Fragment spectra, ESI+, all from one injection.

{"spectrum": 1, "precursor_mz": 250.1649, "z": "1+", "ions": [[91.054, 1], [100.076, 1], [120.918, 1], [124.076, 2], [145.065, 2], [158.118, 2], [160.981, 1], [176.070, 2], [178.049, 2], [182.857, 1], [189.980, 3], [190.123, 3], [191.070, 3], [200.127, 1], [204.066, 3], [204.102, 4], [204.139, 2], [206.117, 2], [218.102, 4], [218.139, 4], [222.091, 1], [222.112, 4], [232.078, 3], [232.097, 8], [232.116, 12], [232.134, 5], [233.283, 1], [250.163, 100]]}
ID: By mass alone: 158.118 C8H16NO2+, 100.076 C5H10NO+. It comes off at 0.8 min.

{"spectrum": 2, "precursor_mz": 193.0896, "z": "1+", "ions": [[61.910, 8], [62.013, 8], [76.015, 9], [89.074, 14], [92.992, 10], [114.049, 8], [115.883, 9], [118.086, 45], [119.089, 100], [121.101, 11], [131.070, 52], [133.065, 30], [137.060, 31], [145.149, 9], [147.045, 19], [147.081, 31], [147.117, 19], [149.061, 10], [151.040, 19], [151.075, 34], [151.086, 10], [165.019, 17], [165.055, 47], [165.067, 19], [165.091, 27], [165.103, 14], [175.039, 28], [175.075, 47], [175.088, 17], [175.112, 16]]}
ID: Neutral losses: C2H2O3 to 119.089. By mass alone: 131.070 C6H11O3+. It comes off at 0.9 min.

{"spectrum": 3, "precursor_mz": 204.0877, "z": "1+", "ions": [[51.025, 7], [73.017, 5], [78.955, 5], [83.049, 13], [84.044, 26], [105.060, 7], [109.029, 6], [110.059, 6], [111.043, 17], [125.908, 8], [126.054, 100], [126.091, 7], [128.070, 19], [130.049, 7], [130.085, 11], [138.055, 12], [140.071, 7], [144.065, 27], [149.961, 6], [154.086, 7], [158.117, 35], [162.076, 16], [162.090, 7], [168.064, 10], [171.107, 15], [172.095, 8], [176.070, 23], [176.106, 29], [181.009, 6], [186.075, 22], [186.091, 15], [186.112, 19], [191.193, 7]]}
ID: Neutral losses: C2H2O to 162.076, C2H4O2 to 144.065. By mass alone: 154.086 C8H12NO2+, 144.065 C6H10NO3+, 140.071 C7H10NO2+, 138.055 C7H8NO2+, 126.054 C6H8NO2+, 110.059 C6H8NO+, 84.044 C4H6NO+, 83.049 C5H7O+. Often a marker: 84.044 (glutamate or glutamine fragment); isomers are possible. It comes off at 1.2 min.

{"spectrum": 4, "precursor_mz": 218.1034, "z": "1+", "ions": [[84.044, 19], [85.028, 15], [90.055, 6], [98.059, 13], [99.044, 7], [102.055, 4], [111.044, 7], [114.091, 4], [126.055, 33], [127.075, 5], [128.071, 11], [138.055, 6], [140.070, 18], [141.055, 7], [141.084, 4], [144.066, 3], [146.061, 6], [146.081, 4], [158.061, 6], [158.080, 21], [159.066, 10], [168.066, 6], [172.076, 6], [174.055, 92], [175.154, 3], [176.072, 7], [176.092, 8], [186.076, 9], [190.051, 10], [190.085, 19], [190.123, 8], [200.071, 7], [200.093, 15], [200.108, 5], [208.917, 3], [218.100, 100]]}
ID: Neutral losses: H2O to 200.093. By mass alone: 159.066 C8H7N4+, 158.080 C7H12NO3+, 140.070 C7H10NO2+, 128.071 C6H10NO2+, 127.075 C7H11O2+, 126.055 C6H8NO2+, 111.044 C6H7O2+, 99.044 C5H7O2+, 90.055 C3H8NO2+, 85.028 C4H5O2+, 84.044 C4H6NO+. Often a marker: 84.044 (glutamate or glutamine fragment); isomers are possible. It comes off at 1.1 min.

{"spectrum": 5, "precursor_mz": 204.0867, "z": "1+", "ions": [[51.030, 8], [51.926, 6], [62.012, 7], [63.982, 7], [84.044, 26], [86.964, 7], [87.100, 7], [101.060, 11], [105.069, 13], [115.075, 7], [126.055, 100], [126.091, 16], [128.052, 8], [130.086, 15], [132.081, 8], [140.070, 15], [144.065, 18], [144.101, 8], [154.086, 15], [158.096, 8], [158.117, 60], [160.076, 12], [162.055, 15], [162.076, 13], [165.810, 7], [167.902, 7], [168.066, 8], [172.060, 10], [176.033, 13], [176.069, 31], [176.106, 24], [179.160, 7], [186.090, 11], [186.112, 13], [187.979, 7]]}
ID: Neutral losses: C2H2O to 162.076, C2H4O2 to 144.065, CH2O2 + H2O to 140.070, C2H2O3 to 130.086. By mass alone: 154.086 C8H12NO2+, 144.101 C7H14NO2+, 144.065 C6H10NO3+, 130.086 C6H12NO2+, 126.091 C7H12NO+, 126.055 C6H8NO2+, 115.075 C6H11O2+, 101.060 C5H9O2+, 84.044 C4H6NO+. Often a marker: 84.044 (glutamate or glutamine fragment); isomers are possible. It comes off at 1.4 min.

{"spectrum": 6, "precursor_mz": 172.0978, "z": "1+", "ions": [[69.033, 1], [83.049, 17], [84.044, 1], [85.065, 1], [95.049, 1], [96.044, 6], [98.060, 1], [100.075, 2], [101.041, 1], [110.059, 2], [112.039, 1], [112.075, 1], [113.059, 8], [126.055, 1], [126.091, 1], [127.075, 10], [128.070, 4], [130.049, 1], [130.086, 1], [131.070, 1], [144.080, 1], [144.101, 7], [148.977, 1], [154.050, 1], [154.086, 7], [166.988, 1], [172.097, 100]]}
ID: Likely formula C8H13NO3 ([M+H]+, ion C8H14NO3+). Estimated probability 0.80. It comes off at 1.5 min.
Possible structures for C8H13NO3 [M+H]+ (probability): 1,4-dioxa-8-azaspiro[4.5]decane-8-carbaldehyde, O=CN1CCC2(CC1)OCCO2: 34% | 1,4-dioxa-9-azaspiro[4.5]decane-9-carbaldehyde, O=CN1CCCC2(C1)OCCO2: 7% | none of these: 59%
Annotated peaks: 83.049 = C5H7O+ (C3H7NO2 lost) | 85.065 = C5H9O+ (C3H5NO2 lost) | 96.044 = C5H6NO+ (C3H8O2 lost) | 98.060 = C5H8NO+ (C3H6O2 lost) | 100.075 = C5H10NO+ (C3H4O2 lost) | 110.059 = C6H8NO+ (C2H6O2 lost) | 112.039 = C5H6NO2+ (C3H8O lost) | 112.075 = C6H10NO+ (C2H4O2 lost) | 113.059 = C6H9O2+ (C2H5NO lost) | 127.075 = C7H11O2+ (CH3NO lost) | 128.070 = C6H10NO2+ (C2H4O lost) | 130.086 = C6H12NO2+ (C2H2O lost) | 131.070 = C6H11O3+ (C2H3N lost) | 144.101 = C7H14NO2+ (CO lost) | 154.086 = C8H12NO2+ (H2O lost) | 172.097 = precursor

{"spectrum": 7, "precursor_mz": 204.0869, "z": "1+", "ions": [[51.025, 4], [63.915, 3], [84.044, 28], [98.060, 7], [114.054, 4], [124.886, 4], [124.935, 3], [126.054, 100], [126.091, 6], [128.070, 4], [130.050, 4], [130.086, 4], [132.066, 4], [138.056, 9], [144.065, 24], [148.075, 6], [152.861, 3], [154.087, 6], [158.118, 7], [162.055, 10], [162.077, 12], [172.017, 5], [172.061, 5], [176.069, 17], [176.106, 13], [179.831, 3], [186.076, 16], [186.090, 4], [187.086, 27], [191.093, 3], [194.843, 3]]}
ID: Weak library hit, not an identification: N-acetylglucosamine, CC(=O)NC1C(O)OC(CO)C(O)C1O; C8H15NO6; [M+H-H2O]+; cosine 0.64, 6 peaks. Formula candidates: C8H14NO5+, score 0.84. Assuming C8H14NO5+: fragments: 144.065 C6H10NO3+, 130.050 C5H8NO3+, 126.091 C7H12NO+, 126.054 C6H8NO2+, 114.054 C5H8NO2+, 98.060 C5H8NO+, 84.044 C4H6NO+. Neutral losses: H2O to 186.076, C2H2O to 162.077, C2H4O2 to 144.065. It comes off at 1.0 min.

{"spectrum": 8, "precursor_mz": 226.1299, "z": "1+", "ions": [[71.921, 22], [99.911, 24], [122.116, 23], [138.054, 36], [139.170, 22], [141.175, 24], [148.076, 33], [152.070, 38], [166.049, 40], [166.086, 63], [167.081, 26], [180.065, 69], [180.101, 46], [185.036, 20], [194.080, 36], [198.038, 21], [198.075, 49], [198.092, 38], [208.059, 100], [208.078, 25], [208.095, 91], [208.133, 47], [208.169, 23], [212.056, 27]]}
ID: By mass alone: 152.070 C8H10NO2+. It comes off at 1.2 min.

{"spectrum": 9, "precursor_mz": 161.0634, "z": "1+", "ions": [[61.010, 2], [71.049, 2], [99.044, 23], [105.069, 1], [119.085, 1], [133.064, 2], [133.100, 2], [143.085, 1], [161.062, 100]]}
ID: Best ion formula, uncertain: C7H13O2S+. Estimated probability 0.84. It comes off at 0.9 min.
Possible structures for C7H13O2S [M]+ (probability): [(E)-4-methoxy-4-oxobut-2-enyl]-dimethylsulfanium, COC(=O)C=CC[S+](C)C: 10% | C=C(C[S+](C)C)C(=O)OC (in silico): 5% | CC(=O)C(=O)CC[S+](C)C (in silico): 4% | none of these: 81%
Annotated peaks: 61.010 = C2H5S+ | 71.049 = C4H7O+ (C3H6OS lost) | 99.044 = C5H7O2+ (C2H6S lost) | 161.062 = precursor

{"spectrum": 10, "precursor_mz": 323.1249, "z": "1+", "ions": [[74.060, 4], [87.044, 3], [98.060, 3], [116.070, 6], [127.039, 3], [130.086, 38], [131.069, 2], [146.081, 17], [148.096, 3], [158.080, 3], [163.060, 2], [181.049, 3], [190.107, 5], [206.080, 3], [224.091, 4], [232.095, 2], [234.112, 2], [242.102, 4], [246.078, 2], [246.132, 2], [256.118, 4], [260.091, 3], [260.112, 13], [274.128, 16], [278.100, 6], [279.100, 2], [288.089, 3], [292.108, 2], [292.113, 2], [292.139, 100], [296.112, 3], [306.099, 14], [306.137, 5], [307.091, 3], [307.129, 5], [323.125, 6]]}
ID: By mass alone: 146.081 C6H12NO3+, 130.086 C6H12NO2+, 116.070 C5H10NO2+. It comes off at 1.4 min.

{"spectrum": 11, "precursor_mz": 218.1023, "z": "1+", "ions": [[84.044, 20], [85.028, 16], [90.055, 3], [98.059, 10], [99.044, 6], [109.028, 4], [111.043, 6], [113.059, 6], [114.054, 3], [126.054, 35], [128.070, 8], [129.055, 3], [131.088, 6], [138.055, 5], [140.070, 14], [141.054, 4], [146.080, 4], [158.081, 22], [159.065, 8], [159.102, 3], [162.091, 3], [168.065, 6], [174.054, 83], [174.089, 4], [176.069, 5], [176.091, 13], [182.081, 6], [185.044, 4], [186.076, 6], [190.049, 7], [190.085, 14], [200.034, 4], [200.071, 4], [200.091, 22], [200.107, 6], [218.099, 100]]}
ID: Ion formula C9H16NO5+; adduct and structure open. A better scan would help confirm this. Estimated probability 0.97. It comes off at 1.1 min.
Annotated peaks: 84.044 = C4H6NO+ | 85.028 = C4H5O2+ | 90.055 = C3H8NO2+ | 98.059 = C5H8NO+ | 99.044 = C5H7O2+ | 109.028 = C6H5O2+ | 111.043 = C6H7O2+ | 113.059 = C6H9O2+ | 114.054 = C5H8NO2+ | 126.054 = C6H8NO2+ (C3H8O3 lost) | 128.070 = C6H10NO2+ (C3H6O3 lost) | 129.055 = C6H9O3+ (C3H7NO2 lost) | 138.055 = C7H8NO2+ (C2H8O3 lost) | 140.070 = C7H10NO2+ (C2H6O3 lost) | 141.054 = C7H9O3+ (C2H7NO2 lost) | 146.080 = C6H12NO3+ (C3H4O2 lost) | 158.081 = C7H12NO3+ (C2H4O2 lost) | 159.065 = C7H11O4+ (C2H5NO lost) | 159.102 = C8H15O3+ (CHNO2 lost) | 168.065 = C8H10NO3+ (CH6O2 lost) | 176.091 = C7H14NO4+ (C2H2O lost) | 182.081 = C9H12NO3+ (2 H2O lost) | 186.076 = C8H12NO4+ (CH4O lost) | 200.091 = C9H14NO4+ (H2O lost) | 218.099 = precursor

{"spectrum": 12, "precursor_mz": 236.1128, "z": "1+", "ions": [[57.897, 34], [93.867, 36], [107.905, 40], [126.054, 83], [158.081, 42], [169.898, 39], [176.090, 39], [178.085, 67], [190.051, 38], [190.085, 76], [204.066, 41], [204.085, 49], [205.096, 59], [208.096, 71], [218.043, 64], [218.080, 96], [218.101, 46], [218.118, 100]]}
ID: Ion formula C9H18NO6+; adduct and structure open. This ion alone may not settle the call. It comes off at 0.8 min.

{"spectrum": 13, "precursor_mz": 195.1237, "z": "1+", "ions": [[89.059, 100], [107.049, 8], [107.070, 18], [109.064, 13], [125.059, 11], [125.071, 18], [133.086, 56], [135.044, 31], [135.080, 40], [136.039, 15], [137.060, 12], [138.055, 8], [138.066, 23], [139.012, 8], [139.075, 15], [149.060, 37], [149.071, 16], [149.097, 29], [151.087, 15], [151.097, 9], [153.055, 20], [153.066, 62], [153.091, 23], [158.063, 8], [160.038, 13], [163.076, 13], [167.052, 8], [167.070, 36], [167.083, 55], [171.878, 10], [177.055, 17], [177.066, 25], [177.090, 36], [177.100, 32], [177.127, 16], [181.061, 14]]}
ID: By mass alone: 139.075 C8H11O2+, 138.055 C7H8NO2+, 137.060 C8H9O2+, 135.080 C9H11O+, 133.086 C6H13O3+, 125.071 C6H9N2O+, 125.059 C7H9O2+, 107.070 C4H11O3+, 89.059 C4H9O2+. Often a marker: 133.086 (polyethylene glycol unit), 89.059 (polyethylene glycol unit); isomers are possible. It comes off at 1.5 min.

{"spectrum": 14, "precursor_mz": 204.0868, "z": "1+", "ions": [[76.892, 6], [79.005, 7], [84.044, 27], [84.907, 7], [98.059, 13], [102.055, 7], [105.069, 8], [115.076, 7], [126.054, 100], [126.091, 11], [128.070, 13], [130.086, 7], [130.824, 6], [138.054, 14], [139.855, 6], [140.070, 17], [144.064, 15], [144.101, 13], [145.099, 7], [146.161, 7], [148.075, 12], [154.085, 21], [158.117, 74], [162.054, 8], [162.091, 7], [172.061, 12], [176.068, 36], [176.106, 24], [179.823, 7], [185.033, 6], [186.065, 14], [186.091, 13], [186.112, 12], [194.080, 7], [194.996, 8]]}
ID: Neutral losses: CH4O to 172.061, C2H4O2 to 144.064, CH2O2 + H2O to 140.070. By mass alone: 172.061 C8H6N5+, 154.085 C8H12NO2+, 144.101 C7H14NO2+, 140.070 C7H10NO2+, 138.054 C7H8NO2+, 130.086 C6H12NO2+, 126.091 C7H12NO+, 126.054 C6H8NO2+, 115.076 C6H11O2+, 102.055 C4H8NO2+, 84.044 C4H6NO+. Often a marker: 84.044 (glutamate or glutamine fragment); isomers are possible. It comes off at 1.4 min.

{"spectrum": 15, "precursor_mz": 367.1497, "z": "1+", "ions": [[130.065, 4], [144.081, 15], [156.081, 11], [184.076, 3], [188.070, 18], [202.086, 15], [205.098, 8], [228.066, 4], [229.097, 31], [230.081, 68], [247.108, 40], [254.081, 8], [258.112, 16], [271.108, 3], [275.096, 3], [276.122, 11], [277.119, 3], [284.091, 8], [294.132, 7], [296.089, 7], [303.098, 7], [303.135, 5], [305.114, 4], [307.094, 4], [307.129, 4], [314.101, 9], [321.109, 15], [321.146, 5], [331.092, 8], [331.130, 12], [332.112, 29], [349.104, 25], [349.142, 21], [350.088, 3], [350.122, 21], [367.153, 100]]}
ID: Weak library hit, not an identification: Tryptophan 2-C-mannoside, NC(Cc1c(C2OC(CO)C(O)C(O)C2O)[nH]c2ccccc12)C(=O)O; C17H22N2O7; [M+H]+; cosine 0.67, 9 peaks. Formula candidates: C17H23N2O7+, score 0.87. If right, neutral C17H22N2O7, [M+H]+. Assuming C17H23N2O7+: fragment formulas: 350.122 C17H20NO7+, 332.112 C17H18NO6+, 314.101 C17H16NO5+, 307.129 C15H19N2O5+, 294.132 C15H20NO5+, 284.091 C16H14NO4+, 276.122 C15H18NO4+, 258.112 C15H16NO3+, 254.081 C15H12NO3+, 247.108 C13H15N2O3+, 230.081 C13H12NO3+, 229.097 C13H13N2O2+, 202.086 C12H12NO2+, 188.070 C11H10NO2+, 156.081 C11H10N+, 144.081 C10H10N+, 130.065 C9H8N+. Neutral losses: NH3 to 350.122, H2O + NH3 to 332.112. It comes off at 1.6 min.

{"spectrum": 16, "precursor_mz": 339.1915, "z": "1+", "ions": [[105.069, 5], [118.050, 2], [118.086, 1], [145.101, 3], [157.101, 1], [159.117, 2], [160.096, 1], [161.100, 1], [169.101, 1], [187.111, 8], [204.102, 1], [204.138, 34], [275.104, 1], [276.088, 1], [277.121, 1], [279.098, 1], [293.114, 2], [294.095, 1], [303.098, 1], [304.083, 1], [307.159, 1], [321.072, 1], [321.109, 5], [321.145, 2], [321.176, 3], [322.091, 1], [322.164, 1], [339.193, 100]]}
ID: Formula candidates: C17H27N2O5+, score 0.68. If right, neutral C17H26N2O5, [M+H]+. Assuming C17H27N2O5+: assigned ions: 204.138 C13H18NO+, 187.111 C13H15O+, 160.096 C7H14NO3+, 159.117 C12H15+, 145.101 C11H13+, 118.050 C4H8NO3+, 105.069 C8H9+. It comes off at 1.5 min.

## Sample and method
Source given for the study: environmental samples
Mass spectrometer: LTQ Orbitrap Elite
Study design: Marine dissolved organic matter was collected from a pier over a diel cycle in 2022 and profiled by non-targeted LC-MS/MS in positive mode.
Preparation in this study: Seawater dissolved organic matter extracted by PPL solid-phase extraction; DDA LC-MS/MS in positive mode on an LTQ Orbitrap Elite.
Setting: coastal pier, diel sampling
Method: positive mode DDA LC-MS/MS, LTQ Orbitrap Elite
Material: seawater dissolved organic matter
Extract: PPL solid-phase extraction
Dataset: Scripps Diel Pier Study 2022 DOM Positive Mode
